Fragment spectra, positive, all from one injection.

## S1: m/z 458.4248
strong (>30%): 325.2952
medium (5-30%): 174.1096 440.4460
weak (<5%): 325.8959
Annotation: Tentative composition C27H56NO4+. Retention time: 53.9 min.

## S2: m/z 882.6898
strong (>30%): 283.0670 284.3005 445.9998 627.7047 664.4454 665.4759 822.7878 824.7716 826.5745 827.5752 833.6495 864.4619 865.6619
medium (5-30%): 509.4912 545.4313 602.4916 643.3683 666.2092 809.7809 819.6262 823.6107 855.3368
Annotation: Tentative composition C54H92NO8+. This ion alone may not settle the call. Much of the strong signal is not assigned to this ion. Retention time: 54.2 min.

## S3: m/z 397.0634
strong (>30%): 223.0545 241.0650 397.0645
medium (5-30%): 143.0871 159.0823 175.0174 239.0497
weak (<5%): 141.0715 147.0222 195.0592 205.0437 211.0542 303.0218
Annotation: Low-mass fragments fit 143.0871 C11H11+. Formula candidates: C19H19Cl2O5+ (score 0.12, explains 95%). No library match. Retention time: 52.2 min.

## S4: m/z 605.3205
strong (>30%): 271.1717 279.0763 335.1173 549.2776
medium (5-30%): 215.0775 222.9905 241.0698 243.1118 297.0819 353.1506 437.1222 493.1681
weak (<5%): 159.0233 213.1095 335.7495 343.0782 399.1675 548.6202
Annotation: The ion is C33H51O6P2+. A better scan would help confirm this. Retention time: 52.6 min.

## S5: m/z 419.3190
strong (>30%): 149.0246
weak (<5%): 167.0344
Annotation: Ion C26H43O4+, likely [M+H]+ of C26H42O4; structure open. Retention time: 51.6 min.
Peak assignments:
  m/z 149.0246 C8H5O3+
Ranked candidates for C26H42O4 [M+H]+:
  Diisononyl phthalate, CC(C)CCCCCCOC(=O)c1ccccc1C(=O)OCCCCCCC(C)C 0.30
  CCCCC(C)COC(=O)c1ccccc1C(=O)OCCC(C)CC(C)CCCC 0.04
  Dinonyl phthalate, CCCCCCCCCOC(=O)c1ccccc1C(=O)OCCCCCCCCC 0.03
  other 0.63

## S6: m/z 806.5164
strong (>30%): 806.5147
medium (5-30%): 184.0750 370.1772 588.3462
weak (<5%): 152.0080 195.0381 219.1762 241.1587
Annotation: Tentatively CC(C)Cc1cc(Cn2c(=O)n(Cc3cc(CC(C)C)c(O)c(C(C)(C)C)c3)c(=O)n(Cc3cc(CC(C)C)c(O)c(C(C)(C)C)c3)c2=O)cc(C(C)(C)C)c1O or a related isomer (C48H69N3O6, [M+Na]+). Retention time: 50.8 min.
Peak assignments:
  m/z 152.0080 C3H3N3NaO3+
  m/z 184.0750 C10H11NNaO+
  m/z 219.1762 C15H23O+
  m/z 241.1587 C15H22NaO+
  m/z 370.1772 C18H25N3NaO4+
  m/z 588.3462 C33H47N3NaO5+
  m/z 806.5147 precursor
Ranked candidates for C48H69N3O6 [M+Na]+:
  Irganox 3114, CC(C)(C)c1cc(Cn2c(=O)n(Cc3cc(C(C)(C)C)c(O)c(C(C)(C)C)c3)c(=O)n(Cc3cc(C(C)(C)C)c(O)c(C(C)(C)C)c3)c2=O)cc(C(C)(C)C)c1O 0.30
  CC(C)Cc1cc(Cn2c(=O)n(Cc3cc(CC(C)C)c(O)c(C(C)(C)C)c3)c(=O)n(Cc3cc(CC(C)C)c(O)c(C(C)(C)C)c3)c2=O)cc(C(C)(C)C)c1O 0.03
  other 0.67

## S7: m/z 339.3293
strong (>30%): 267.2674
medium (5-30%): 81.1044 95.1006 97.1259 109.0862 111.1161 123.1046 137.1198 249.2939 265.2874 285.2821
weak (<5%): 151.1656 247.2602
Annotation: The ion is C22H43O2+. A better scan would help confirm this. Retention time: 54.0 min.

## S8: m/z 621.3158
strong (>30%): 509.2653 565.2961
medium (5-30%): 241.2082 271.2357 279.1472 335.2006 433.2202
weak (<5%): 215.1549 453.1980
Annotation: The ion is C33H51O7P2+. A better scan would help confirm this. Much of the strong signal is not assigned to this ion. Retention time: 52.0 min.

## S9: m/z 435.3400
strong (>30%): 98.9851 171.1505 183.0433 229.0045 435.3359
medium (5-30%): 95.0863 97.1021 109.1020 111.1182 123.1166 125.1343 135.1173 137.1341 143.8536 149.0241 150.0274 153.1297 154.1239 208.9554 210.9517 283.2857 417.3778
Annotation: Low-mass fragments fit 171.1505 C9H19N2O+, 154.1239 C9H16NO+, 137.1341 C10H17+, 111.1182 C8H15+, 109.1020 C8H13+, 97.1021 C7H13+, 95.0863 C7H11+. No confident formula. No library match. Retention time: 54.0 min.

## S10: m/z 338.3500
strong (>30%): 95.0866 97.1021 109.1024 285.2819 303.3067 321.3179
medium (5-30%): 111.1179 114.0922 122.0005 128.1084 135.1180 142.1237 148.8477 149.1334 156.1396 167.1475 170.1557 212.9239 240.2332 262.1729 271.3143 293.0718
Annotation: Low-mass fragments fit 135.1180 C10H15+, 128.1084 C7H14NO+, 114.0922 C6H12NO+, 111.1179 C8H15+, 109.1024 C8H13+, 97.1021 C7H13+, 95.0866 C7H11+. No confident formula. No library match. Retention time: 54.0 min.

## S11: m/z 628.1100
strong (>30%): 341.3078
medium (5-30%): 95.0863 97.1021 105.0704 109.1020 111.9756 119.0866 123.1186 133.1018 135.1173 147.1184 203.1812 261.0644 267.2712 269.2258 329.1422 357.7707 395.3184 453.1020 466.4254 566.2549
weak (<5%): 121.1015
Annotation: Low-mass fragments fit 147.1184 C11H15+, 119.0866 C9H11+, 109.1020 C8H13+, 105.0704 C8H9+, 97.1021 C7H13+, 95.0863 C7H11+. No confident formula. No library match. Retention time: 52.3 min.

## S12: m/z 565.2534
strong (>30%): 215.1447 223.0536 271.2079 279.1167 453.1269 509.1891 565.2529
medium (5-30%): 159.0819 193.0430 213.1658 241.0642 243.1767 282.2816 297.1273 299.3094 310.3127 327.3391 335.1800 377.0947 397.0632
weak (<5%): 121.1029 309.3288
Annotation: Tentative composition C29H43O7P2+. Retention time: 51.0 min.
Peak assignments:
  m/z 121.1029 C9H13+
  m/z 159.0819 C11H11O+
  m/z 213.1658 C16H21+
  m/z 215.1447 C15H19O+
  m/z 223.0536 C11H12O3P+
  m/z 241.0642 C11H14O4P+
  m/z 243.1767 C17H23O+
  m/z 271.2079 C19H27O+
  m/z 279.1167 C15H20O3P+
  m/z 297.1273 C15H22O4P+
  m/z 335.1800 C19H28O3P+
  m/z 377.0947 C15H23O7P2+
  m/z 397.0632 C17H19O7P2+
  m/z 453.1269 C21H27O7P2+
  m/z 509.1891 C25H35O7P2+ loss of C4H8
  m/z 565.2529 precursor

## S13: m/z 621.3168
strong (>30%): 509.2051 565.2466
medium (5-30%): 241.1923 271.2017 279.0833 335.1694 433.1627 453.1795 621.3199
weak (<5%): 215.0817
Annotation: The ion is C33H51O7P2+. A better scan would help confirm this. Retention time: 53.2 min.

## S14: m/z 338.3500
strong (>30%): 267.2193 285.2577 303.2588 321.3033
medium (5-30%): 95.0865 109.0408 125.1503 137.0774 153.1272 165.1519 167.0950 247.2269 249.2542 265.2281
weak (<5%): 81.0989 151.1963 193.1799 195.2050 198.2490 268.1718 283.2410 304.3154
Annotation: Low-mass fragments fit 109.0408 C5H5N2O+, 95.0865 C7H11+. No confident formula. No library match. Retention time: 54.0 min.

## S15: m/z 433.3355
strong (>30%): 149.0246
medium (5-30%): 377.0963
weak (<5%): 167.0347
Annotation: Ion C27H45O4+, likely [M+H]+ of C27H44O4; structure open. Retention time: 54.1 min.
Peak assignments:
  m/z 149.0246 C8H5O3+
Ranked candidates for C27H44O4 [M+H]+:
  2-O-decyl 1-O-nonyl benzene-1,2-dicarboxylate, CCCCCCCCCCOC(=O)c1ccccc1C(=O)OCCCCCCCCC 0.13
  other 0.87

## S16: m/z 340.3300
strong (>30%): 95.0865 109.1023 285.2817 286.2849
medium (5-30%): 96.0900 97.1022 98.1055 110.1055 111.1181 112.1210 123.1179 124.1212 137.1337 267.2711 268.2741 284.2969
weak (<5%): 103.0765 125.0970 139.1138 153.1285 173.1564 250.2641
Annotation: Low-mass fragments fit 137.1337 C10H17+, 123.1179 C9H15+, 111.1181 C8H15+, 109.1023 C8H13+, 97.1022 C7H13+, 95.0865 C7H11+. No confident formula. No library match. Retention time: 53.9 min.

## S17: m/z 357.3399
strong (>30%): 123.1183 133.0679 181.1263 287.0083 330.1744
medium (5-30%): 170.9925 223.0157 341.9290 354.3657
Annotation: Tentative composition C22H45O3+. A better scan would help confirm this. Retention time: 53.9 min.

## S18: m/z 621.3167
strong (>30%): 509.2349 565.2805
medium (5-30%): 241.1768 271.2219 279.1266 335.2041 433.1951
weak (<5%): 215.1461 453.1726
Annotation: The ion is C33H51O7P2+. A better scan would help confirm this. Retention time: 51.0 min.

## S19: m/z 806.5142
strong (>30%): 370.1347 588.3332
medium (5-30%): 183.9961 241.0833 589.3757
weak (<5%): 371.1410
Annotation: Tentative composition C48H69N3NaO6+. A better scan would help confirm this. Retention time: 53.3 min.

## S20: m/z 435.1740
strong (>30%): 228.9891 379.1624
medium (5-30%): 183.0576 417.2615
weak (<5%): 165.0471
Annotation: The ion is C19H33O7P2+. A better scan would help confirm this. Retention time: 50.8 min.

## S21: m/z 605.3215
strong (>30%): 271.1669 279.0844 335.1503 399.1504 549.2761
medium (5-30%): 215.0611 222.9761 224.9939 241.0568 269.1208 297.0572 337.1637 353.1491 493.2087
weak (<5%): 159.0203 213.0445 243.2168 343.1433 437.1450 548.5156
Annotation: The ion is C33H51O6P2+. A better scan would help confirm this. Retention time: 51.2 min.

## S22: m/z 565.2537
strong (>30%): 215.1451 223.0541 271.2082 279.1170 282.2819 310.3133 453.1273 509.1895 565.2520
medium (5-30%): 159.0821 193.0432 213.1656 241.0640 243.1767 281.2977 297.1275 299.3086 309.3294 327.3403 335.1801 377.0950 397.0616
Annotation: Tentative composition C29H43O7P2+. Retention time: 53.2 min.
Peak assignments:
  m/z 159.0821 C11H11O+
  m/z 213.1656 C16H21+
  m/z 215.1451 C15H19O+
  m/z 223.0541 C11H12O3P+
  m/z 241.0640 C11H14O4P+
  m/z 243.1767 C17H23O+
  m/z 271.2082 C19H27O+
  m/z 279.1170 C15H20O3P+
  m/z 297.1275 C15H22O4P+
  m/z 335.1801 C19H28O3P+
  m/z 377.0950 C15H23O7P2+
  m/z 453.1273 C21H27O7P2+
  m/z 509.1895 C25H35O7P2+ loss of C4H8
  m/z 565.2520 precursor

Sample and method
Organism or sample type: Mus musculus
Mass spectrometer: LTQ Orbitrap Velos
Preparation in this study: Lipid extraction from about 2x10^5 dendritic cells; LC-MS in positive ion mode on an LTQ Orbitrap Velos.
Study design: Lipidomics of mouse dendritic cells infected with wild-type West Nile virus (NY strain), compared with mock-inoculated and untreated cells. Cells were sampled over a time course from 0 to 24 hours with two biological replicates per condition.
Treatment: mock inoculum
Time: 24 h
Method: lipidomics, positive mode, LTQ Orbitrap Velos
Material: dendritic cells
Project: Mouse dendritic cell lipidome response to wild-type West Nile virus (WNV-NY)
